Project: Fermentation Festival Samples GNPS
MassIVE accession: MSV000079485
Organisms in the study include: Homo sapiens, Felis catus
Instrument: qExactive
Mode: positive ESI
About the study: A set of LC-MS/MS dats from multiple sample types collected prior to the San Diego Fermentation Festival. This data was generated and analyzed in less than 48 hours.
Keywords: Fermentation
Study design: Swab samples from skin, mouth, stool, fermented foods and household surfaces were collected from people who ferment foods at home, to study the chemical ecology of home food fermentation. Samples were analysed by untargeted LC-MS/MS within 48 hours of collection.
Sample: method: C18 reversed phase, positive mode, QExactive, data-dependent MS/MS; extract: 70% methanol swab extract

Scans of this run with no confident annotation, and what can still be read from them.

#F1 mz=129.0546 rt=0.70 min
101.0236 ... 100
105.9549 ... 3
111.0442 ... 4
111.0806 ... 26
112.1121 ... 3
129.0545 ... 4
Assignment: Small ions: 101.0236 C4H5O3+.

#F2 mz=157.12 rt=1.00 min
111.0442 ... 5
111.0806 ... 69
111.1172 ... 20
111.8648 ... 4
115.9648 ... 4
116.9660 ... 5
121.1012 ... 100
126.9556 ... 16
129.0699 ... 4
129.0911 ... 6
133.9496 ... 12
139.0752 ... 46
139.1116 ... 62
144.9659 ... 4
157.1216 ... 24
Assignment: Small ions: 111.0806 C7H11O+.

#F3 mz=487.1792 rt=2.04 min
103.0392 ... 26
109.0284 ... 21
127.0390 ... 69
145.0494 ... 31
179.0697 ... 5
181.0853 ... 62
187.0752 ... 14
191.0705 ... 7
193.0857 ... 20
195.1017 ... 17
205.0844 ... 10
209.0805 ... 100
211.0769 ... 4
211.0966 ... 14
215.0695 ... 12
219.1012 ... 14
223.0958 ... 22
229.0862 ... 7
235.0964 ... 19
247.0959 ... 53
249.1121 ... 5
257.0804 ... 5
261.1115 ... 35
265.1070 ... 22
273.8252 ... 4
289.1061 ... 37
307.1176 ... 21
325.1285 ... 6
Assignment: Small ions: 127.0390 C6H7O3+, 109.0284 C6H5O2+, 103.0392 C4H7O3+.

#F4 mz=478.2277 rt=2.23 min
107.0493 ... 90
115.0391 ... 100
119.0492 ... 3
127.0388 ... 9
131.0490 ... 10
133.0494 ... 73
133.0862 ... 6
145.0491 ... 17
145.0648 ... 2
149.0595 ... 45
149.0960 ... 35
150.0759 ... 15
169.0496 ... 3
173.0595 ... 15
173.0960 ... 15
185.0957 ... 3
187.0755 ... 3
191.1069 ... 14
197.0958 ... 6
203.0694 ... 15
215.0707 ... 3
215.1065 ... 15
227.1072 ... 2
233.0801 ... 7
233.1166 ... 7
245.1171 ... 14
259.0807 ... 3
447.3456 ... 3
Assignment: Small ions: 149.0960 C10H13O+, 133.0862 C6H13O3+, 127.0388 C6H7O3+, 115.0391 C5H7O3+, 107.0493 C7H7O+.

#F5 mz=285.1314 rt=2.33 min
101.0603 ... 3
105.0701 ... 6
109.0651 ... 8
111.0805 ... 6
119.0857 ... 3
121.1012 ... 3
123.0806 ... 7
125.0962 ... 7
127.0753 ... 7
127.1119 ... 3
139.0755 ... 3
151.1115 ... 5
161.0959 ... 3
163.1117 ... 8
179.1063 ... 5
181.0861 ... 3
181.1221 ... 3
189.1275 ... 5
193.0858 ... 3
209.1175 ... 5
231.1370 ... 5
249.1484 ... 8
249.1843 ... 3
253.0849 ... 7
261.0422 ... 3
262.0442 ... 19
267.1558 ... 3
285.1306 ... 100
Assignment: Small ions: 163.1117 C11H15O+, 151.1115 C10H15O+, 127.1119 C8H15O+, 127.0753 C7H11O2+, 125.0962 C8H13O+, 123.0806 C8H11O+, 121.1012 C9H13+, 119.0857 C9H11+, 111.0805 C7H11O+, 109.0651 C7H9O+, 105.0701 C8H9+, 101.0603 C5H9O2+.

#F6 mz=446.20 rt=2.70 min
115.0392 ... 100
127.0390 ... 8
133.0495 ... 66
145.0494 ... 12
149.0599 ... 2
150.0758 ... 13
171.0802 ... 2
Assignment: Small ions: 127.0390 C6H7O3+, 115.0392 C5H7O3+.

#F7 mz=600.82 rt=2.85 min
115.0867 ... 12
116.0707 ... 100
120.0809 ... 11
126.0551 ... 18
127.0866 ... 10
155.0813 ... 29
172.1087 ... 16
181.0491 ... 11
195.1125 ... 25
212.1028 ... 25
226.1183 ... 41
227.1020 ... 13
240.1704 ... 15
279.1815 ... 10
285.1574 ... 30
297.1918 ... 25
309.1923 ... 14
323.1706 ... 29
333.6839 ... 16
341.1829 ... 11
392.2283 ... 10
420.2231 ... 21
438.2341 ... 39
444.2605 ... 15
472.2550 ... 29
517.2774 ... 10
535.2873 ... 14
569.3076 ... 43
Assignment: Small ions: 155.0813 C7H11N2O2+, 127.0866 C6H11N2O+, 126.0551 C6H8NO2+, 120.0809 C8H10N+, 116.0707 C5H10NO2+, 115.0867 C5H11N2O+.

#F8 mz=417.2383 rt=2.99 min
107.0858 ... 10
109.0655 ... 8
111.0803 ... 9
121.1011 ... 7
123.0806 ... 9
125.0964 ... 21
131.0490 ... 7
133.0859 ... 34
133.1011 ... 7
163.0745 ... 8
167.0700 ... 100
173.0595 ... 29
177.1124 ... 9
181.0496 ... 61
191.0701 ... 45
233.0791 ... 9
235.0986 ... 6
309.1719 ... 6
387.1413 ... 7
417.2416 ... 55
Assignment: Small ions: 133.1011 C10H13+, 133.0859 C6H13O3+, 125.0964 C8H13O+, 123.0806 C8H11O+, 121.1011 C9H13+, 111.0803 C7H11O+, 107.0858 C8H11+.
